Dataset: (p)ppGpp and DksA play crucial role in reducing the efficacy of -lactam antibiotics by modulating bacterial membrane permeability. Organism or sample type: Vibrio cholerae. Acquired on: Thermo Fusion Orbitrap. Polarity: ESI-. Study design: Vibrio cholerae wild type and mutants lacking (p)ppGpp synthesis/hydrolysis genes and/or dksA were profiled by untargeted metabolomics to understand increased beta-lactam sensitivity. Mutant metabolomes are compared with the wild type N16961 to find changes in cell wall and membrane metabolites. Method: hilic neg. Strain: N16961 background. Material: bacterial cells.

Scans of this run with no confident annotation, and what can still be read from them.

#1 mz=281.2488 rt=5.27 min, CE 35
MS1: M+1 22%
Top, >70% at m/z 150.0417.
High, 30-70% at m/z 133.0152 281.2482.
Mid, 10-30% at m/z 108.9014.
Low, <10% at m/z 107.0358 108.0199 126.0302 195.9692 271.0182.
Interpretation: Best ion formula, uncertain: C18H33O2-. Much of the strong signal is not assigned to this ion.

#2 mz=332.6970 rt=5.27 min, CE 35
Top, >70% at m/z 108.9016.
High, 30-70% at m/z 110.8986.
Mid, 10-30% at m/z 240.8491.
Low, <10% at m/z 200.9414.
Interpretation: Reads as inorganic or metal-containing ion.

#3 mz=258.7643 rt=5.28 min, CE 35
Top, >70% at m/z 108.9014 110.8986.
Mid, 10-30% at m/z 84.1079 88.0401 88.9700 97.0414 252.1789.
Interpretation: Reads as inorganic or metal-containing ion. A better scan would help confirm this.

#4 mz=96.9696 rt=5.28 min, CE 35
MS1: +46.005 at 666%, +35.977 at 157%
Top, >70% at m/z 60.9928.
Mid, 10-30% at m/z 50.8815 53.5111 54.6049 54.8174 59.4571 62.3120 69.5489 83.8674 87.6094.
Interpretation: Precursor loses HCl to 60.9928. Composition CH2ClO3-; not identified further. A better scan would help confirm this. Much of the strong signal is not assigned to this ion.

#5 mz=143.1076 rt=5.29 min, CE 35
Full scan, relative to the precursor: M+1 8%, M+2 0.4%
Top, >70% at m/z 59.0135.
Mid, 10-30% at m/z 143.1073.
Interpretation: Ion C8H15O2-, likely [M-H]- of C8H16O2; structure open. A better scan would help confirm this.
Ranked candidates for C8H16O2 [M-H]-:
  Hexyl acetate, CCCCCCOC(C)=O (22%)
  other (78%)

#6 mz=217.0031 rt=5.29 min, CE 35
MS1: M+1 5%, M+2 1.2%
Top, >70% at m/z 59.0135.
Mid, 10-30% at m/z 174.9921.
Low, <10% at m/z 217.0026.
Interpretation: Precursor loses C2H2O to 174.9921. Tentative formulas, best first: C4H11O6P2- (score 0.27, explains 64%). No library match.

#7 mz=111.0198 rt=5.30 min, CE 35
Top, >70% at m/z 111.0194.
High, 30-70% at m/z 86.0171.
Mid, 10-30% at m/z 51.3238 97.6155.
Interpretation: Best ion formula, uncertain: C4H3N2O2-. A better scan would help confirm this. The spectrum may be mixed.

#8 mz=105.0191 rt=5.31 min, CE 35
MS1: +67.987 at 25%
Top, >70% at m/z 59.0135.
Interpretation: Precursor loses CH2O2 to 59.0135. Best ion formula, uncertain: C3H5O4-.

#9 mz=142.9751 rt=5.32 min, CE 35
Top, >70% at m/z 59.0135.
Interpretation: Composition C2H4ClO5-; not identified further. This ion alone may not settle the call. The spectrum may be mixed.

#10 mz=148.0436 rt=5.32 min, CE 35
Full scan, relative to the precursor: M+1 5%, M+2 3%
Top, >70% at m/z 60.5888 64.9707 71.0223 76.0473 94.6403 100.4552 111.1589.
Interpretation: Best ion formula, uncertain: C5H10NO2S-. Much of the strong signal is not assigned to this ion.

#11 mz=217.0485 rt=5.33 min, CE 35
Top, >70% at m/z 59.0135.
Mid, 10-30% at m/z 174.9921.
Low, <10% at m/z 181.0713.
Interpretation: Likely Mannitol, OCC(O)C(O)C(O)C(O)CO or a close isomer (C6H14O6, [M+Cl]-). The spectrum may be mixed.
Ranked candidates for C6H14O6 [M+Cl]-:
  Mannitol, OCC(O)C(O)C(O)C(O)CO (78%)
  2-(hydroxymethyl)pentane-1,2,3,4,5-pentol, OCC(O)C(O)C(O)(CO)CO (4%)
  other (18%)

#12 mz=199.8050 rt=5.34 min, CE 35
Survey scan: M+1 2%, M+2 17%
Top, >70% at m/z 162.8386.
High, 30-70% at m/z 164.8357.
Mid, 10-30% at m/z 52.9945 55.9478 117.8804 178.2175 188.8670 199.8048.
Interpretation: Reads as inorganic or metal-containing ion.

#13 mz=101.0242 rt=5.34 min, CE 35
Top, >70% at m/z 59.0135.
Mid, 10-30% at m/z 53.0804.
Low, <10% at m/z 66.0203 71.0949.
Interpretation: Precursor loses C2H2O to 59.0135. Best ion formula, uncertain: C4H5O3-. Possibly formed in the source.

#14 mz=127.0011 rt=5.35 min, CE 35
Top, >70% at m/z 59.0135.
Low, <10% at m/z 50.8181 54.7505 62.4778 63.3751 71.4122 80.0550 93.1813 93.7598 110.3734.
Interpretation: [M+Na-2H]- of C3H6O4, probably Glyceric acid, O=C(O)C(O)CO. This ion alone may not settle the call.

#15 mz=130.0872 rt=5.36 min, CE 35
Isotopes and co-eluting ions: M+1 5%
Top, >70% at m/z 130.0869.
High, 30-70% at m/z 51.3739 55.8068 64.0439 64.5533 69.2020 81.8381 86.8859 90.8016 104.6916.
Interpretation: Best ion formula, uncertain: C6H12NO2-. A better scan would help confirm this. Much of the strong signal is not assigned to this ion.

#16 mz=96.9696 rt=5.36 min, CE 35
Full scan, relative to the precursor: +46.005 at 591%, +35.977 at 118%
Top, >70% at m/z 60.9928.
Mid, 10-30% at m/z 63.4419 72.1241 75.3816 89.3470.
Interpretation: Precursor loses HCl to 60.9928. Ion CH2ClO3-, likely [M-H]- of CH3ClO3; structure open. A better scan would help confirm this.
Ranked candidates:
  chloromethanetriol, OC(O)(O)Cl as [M-H]- (28%)
  Carbonic acid, O=C(O)O as [M+Cl]- (14%)
  other (58%)

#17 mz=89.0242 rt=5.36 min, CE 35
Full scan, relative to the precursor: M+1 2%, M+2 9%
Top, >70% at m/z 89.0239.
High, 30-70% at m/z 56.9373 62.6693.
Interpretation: Best ion formula, uncertain: C3H5O3-. Possibly formed in the source. Much of the strong signal is not assigned to this ion.

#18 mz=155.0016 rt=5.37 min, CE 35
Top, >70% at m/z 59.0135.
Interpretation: Best ion formula, uncertain: C3H7O5S-. This spectrum alone may not be enough to confirm it.
Ranked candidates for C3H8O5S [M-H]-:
  LLQ, O=S(=O)(O)CC(O)CO (45%)
  2,2-dihydroxypropane-1-sulfonic acid, CC(O)(O)CS(=O)(=O)O (3%)
  other (52%)

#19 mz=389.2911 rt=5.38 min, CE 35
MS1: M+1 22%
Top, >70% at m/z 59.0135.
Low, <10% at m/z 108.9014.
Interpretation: Best ion formula, uncertain: C21H41O6-.

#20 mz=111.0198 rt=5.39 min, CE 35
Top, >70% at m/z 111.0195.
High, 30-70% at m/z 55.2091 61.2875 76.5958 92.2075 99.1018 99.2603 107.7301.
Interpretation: Best ion formula, uncertain: C4H3N2O2-. A better scan would help confirm this. Much of the strong signal is not assigned to this ion. The spectrum may be mixed.

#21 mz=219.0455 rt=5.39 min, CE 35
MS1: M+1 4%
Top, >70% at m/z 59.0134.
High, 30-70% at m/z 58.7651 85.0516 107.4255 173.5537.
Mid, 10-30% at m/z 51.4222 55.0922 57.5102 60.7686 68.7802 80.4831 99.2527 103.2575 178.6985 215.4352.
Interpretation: Composition C6H14ClO6-; not identified further. The selected precursor is its M+2 isotope peak.

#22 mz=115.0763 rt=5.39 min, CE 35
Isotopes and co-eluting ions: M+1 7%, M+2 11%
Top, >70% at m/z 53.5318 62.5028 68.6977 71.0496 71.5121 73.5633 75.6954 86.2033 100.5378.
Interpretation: Composition C6H11O2-; not identified further. A better scan would help confirm this. Much of the strong signal is not assigned to this ion.
